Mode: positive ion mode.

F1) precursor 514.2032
514.202=100 (C22H32N3O11+ precursor)
160.059=44 (C6H10NO4+ from *CCN(CC(=O)O)CC(=O)O)
261.108=41 (C10H17N2O6+ from *CCN(CCN(CC(=O)O)CC(=O)O)CC(=O)O)
280.117=25 (C14H18NO5+ from *CCN(CC(=O)O)C(COCc1ccccc1)C(=O)O)
132.064=20
91.053=13 (C7H7+ benzyl/tropylium)
262.109=7
281.121=5
381.165=5 (C18H25N2O7+ from *CCN(CCN(CC(=O)O)C(COCc1ccccc1)C(=O)O)CC(=O)O)
161.062=4
114.056=2
252.123=2 (C13H18NO4+)
-> [M+H]+ of C22H31N3O11, probably O=C(O)CN(CCN(CC(=O)O)CC(=O)O)CCN(CC(=O)O)C(COCc1ccccc1)C(=O)O. Likely class: Carboxylic acids and derivatives. Retention 148 s.
Chance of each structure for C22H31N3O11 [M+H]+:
O=C(O)CN(CCN(CC(=O)O)CC(=O)O)CCN(CC(=O)O)C(COCc1ccccc1)C(=O)O (72%)
not listed (28%)

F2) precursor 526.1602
324.138=100
482.170=47 (C20H28N5O7S+)
106.064=28
174.057=24
292.092=24
482.201=23
326.136=18
147.091=17 (C9H11N2+)
333.089=17 (C16H17N2O4S+)
325.137=16
189.066=15 (C10H9N2O2+)
264.095=14
307.107=14
191.085=13
439.182=13 (C19H27N4O8+)
508.151=13 (C21H26N5O8S+)
160.046=10
334.093=10
350.113=10
483.170=10
248.099=10 (C7H14N5O5+)
151.083=9
209.084=8 (C8H17O4S+)
201.065=8
115.086=8 (C5H11N2O+)
173.070=7 (C10H9N2O+)
454.215=7
216.084=7 (C13H14NS+)
249.110=7
171.075=7
262.091=7
176.056=7
220.109=7
442.204=7
460.110=7 (C16H22N5O9S+)
87.053=7
-> Ion formula probably C21H28N5O9S+. Retention 153 s.

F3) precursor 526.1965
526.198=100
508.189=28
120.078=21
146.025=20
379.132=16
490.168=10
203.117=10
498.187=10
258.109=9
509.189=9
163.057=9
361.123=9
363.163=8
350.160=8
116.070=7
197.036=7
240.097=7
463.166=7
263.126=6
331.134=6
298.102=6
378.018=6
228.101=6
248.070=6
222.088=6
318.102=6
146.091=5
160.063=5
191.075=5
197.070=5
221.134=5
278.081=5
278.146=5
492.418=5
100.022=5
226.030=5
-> Small ions: 116.070 C5H10NO2+. Formula candidates: C28H30F2N3O3S+ (score 0.25, explains 86%). Retention 147 s.

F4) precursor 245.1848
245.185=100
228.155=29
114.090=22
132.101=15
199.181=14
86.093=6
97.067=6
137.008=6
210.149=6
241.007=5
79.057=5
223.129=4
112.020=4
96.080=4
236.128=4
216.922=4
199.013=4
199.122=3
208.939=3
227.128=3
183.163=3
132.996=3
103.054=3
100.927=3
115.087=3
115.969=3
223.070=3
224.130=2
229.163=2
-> Ion formula probably C12H25N2O3+. This scan alone may not settle the call. Retention 150 s.

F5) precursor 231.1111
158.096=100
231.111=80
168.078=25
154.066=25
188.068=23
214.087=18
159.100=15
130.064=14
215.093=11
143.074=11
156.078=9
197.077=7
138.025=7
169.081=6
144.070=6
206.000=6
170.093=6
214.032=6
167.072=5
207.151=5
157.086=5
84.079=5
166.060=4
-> Small ions: 158.096 C11H12N+, 130.064 C9H8N+. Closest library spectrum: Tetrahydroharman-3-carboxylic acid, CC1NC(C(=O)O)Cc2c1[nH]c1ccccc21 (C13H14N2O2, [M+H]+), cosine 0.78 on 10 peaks; too weak to name it. Retention 149 s.

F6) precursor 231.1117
158.096=100 (C11H12N+)
231.109=48
214.083=25
168.082=21
146.058=21
215.090=15
186.941=10
215.813=10
154.063=9
120.080=7 (C8H10N+)
143.070=7
188.066=7
118.069=6
212.151=6
209.035=5
157.086=5
116.962=4
-> [M+H]+ of C13H14N2O2, probably Tetrahydroharman-3-carboxylic acid, CC1NC(C(=O)O)Cc2c1[nH]c1ccccc21. Likely class: Harmala alkaloids. This scan alone may not settle the call. Retention 150 s.
Chance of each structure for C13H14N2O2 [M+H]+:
Tetrahydroharman-3-carboxylic acid, CC1NC(C(=O)O)Cc2c1[nH]c1ccccc21 (76%)
not listed (24%)

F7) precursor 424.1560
424.156=100 (C15H26N3O11+ precursor)
190.071=63 (C7H12NO5+)
160.057=41
261.109=36 (C10H17N2O6+)
262.116=14
132.064=14
162.078=13 (C9H10N2O+•)
291.113=13
195.108=11
419.176=11
280.172=10
217.988=9
271.081=8 (C12H15O7+)
251.167=8
309.088=8
102.053=7
300.181=7
155.080=7
172.061=7 (C7H10NO4+)
242.122=7 (C8H20NO7+)
252.154=7 (C9H22N3O5+)
151.983=7 (C2H2NO7+)
422.125=7
421.655=7
253.073=6
327.216=6
348.180=6
186.116=6
247.931=6
272.101=6 (C14H14N3O3+)
196.111=6 (C14H14N+)
329.092=6
381.209=6
182.102=6 (C6H16NO5+)
197.030=6
146.045=5 (C5H8NO4+)
-> Ion formula probably C15H26N3O11+. This scan alone may not settle the call. Retention 148 s.
Chance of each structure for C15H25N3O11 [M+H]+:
O=C(O)CN(CCN(CC(=O)O)CC(CO)N(CC(=O)O)CC(=O)O)CC(=O)O (28%)
not listed (72%)

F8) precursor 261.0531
215.048=100 (C8H11N2O3S+)
261.054=45 (C9H13N2O5S+ precursor)
114.037=20 (C5H8NS+)
112.021=9 (C5H6NS+)
198.149=9
111.088=9
216.055=8
180.140=8
161.059=7
126.034=6
163.040=6
188.057=6
217.038=6
169.053=6
181.058=6
165.068=6
187.051=6
160.044=5
208.106=5
85.037=5
146.057=5
246.039=5
124.066=5
215.006=5
137.078=4
215.092=4
203.104=4
-> [M+H]+ of C9H12N2O5S; best candidate, uncertain: CC1(C)SC2C(C(=O)O)NC(=O)N2C1C(=O)O. Likely class: Carboxylic acids and derivatives. Retention 149 s.
Chance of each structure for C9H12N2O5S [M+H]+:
CC1(C)SC2C(C(=O)O)NC(=O)N2C1C(=O)O (68%)
not listed (32%)

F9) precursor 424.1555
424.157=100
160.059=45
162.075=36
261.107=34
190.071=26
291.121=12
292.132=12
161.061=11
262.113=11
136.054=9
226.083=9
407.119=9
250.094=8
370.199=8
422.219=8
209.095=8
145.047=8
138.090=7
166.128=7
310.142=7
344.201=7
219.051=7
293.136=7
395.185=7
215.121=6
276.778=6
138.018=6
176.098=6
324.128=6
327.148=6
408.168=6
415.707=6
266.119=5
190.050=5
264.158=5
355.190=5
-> Ion formula probably C15H26N3O11+. This scan alone may not settle the call. Retention 150 s.

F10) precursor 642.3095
642.310=100
169.133=30 (C9H17N2O+)
274.138=21
217.118=20
256.127=14
341.185=13 (C20H25N2O3+)
155.083=12
426.197=12
398.206=11 (C22H28N3O4+)
323.175=10 (C20H23N2O2+)
270.107=7 (C11H16N3O5+)
327.136=6
254.146=6 (C7H20N5O5+)
197.127=6 (C8H15N5O+•)
281.122=5 (C11H21O8+)
527.285=4
170.137=4
470.262=4
369.176=4
127.087=4 (C6H11N2O+)
353.201=4
173.089=4
252.097=4
115.085=4
529.548=4
272.106=4 (C19H14NO+)
506.731=4
639.272=4
453.226=3 (C25H31N3O5+•)
218.121=3
399.198=3
471.262=3 (C25H35N4O5+)
127.046=3
222.053=3
408.191=3 (C11H30N5O11+)
427.198=3
-> Likely formula C27H43N7O11 ([M+H]+, ion C27H44N7O11+). Retention 142 s.

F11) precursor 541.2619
541.259=100 (C23H37N6O9+ precursor)
169.130=27
426.199=22 (C18H28N5O7+)
341.182=19
173.090=11
369.180=9 (C21H25N2O4+)
270.100=8 (C15H14N2O3+•)
369.219=8
398.201=7
351.166=5
116.067=5
252.101=5 (C16H14NO2+)
539.236=5
272.163=4
197.127=3 (C10H17N2O2+)
380.183=3
235.903=3
521.199=3
224.102=3 (C10H14N3O3+)
141.101=3
155.117=3 (C8H15N2O+)
192.062=3 (C5H10N3O5+)
299.135=3
451.161=3
370.185=3
539.567=3
498.186=3
139.086=3 (C7H11N2O+)
196.119=3
313.100=3
134.066=3
282.105=3 (C7H16N5O7+)
348.658=3
92.017=3
227.111=3
242.103=3
-> Likely formula C23H36N6O9 ([M+H]+, ion C23H37N6O9+). Likely class: Polypeptides. This scan alone may not settle the call. Retention 142 s.

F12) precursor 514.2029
514.203=100 (C22H32N3O11+ precursor)
160.060=52 (C6H10NO4+ from *CCN(CC(=O)O)CC(=O)O)
261.105=39
280.118=19 (C14H18NO5+ from *CCN(CC(=O)O)C(COCc1ccccc1)C(=O)O)
132.065=18 (C5H10NO3+)
91.052=10
281.126=6 (C14H19NO5+•)
381.166=4 (C18H25N2O7+ from *CCN(CCN(CC(=O)O)C(COCc1ccccc1)C(=O)O)CC(=O)O)
262.104=4
189.084=3
512.237=3
511.178=3
116.074=2
498.238=2
-> [M+H]+ of C22H31N3O11, probably O=C(O)CN(CCN(CC(=O)O)CC(=O)O)CCN(CC(=O)O)C(COCc1ccccc1)C(=O)O. Likely class: Carboxylic acids and derivatives. Retention 147 s.
Chance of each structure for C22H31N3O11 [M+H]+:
O=C(O)CN(CCN(CC(=O)O)CC(=O)O)CCN(CC(=O)O)C(COCc1ccccc1)C(=O)O (71%)
not listed (29%)

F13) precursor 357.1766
211.106=100
268.130=64 (C12H18N3O4+)
141.101=40 (C7H13N2O+)
147.074=35
169.099=31
339.161=30
357.172=24 (C15H25N4O6+ precursor)
90.055=17 (C3H8NO2+)
170.101=12
253.089=12
183.115=11
323.165=11
278.123=10
229.158=10 (C14H19N3+•)
297.116=9
198.186=8 (C12H24NO+)
292.111=8
204.089=8
355.097=8
355.249=8
166.001=7
245.090=7 (C13H13N2O3+)
259.077=7
355.158=7
86.059=7 (C4H8NO+)
113.037=7
195.022=7
206.124=7
172.100=6
116.074=6
269.131=6
335.014=6
165.048=6
167.051=6
239.941=6
256.123=6
-> Likely formula C15H24N4O6 ([M+H]+, ion C15H25N4O6+). This scan alone may not settle the call. Retention 149 s.

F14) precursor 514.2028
514.203=100 (C22H32N3O11+ precursor)
160.060=40 (C6H10NO4+ from *CCN(CC(=O)O)CC(=O)O)
261.107=37 (C10H17N2O6+ from *CCN(CCN(CC(=O)O)CC(=O)O)CC(=O)O)
280.117=20 (C14H18NO5+ from *CCN(CC(=O)O)C(COCc1ccccc1)C(=O)O)
132.064=13
91.054=7 (C7H7+ benzyl/tropylium)
262.111=4
381.167=4 (C21H23N3O4+•)
281.121=3
161.065=3
-> [M+H]+ of C22H31N3O11, probably O=C(O)CN(CCN(CC(=O)O)CC(=O)O)CCN(CC(=O)O)C(COCc1ccccc1)C(=O)O. Likely class: Carboxylic acids and derivatives. Retention 148 s.
Chance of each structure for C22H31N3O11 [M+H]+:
O=C(O)CN(CCN(CC(=O)O)CC(=O)O)CCN(CC(=O)O)C(COCc1ccccc1)C(=O)O (73%)
not listed (27%)

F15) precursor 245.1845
245.186=100 (C12H25N2O3+ precursor)
114.091=35 (C6H12NO+)
132.103=18
228.155=8
210.148=5 (C12H20NO2+)
166.122=5 (C10H16NO+)
124.072=4
197.064=4
227.183=3
84.082=3
226.146=3
138.123=3
182.036=3
138.097=3
194.118=3
204.125=3
194.057=3
119.011=2
190.985=2
96.082=2 (C6H10N+)
114.056=2
227.111=2
225.121=2
126.091=2 (C7H12NO+)
88.025=2
-> Likely formula C12H24N2O3 ([M+H]+, ion C12H25N2O3+). This scan alone may not settle the call. Retention 153 s.
Chance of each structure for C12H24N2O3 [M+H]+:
Leucylleucine, CC(C)CC(N)C(=O)NC(CC(C)C)C(=O)O (10%)
H-Leu-Ile-OH, CCC(C)C(NC(=O)C(N)CC(C)C)C(=O)O (3%)
not listed (87%)

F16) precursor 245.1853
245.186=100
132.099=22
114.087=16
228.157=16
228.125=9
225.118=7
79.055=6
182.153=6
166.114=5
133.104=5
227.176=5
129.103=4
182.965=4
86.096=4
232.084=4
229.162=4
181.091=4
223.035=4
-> Ion formula probably C12H25N2O3+. Retention 152 s.

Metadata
Species: Homo sapiens
MS platform: maXis impact HD
Method: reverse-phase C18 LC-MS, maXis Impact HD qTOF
Extract: 90% ethanol-water
Material: stool (fecal swab)
Data set: American Gut Phase 1 - Metabolomics
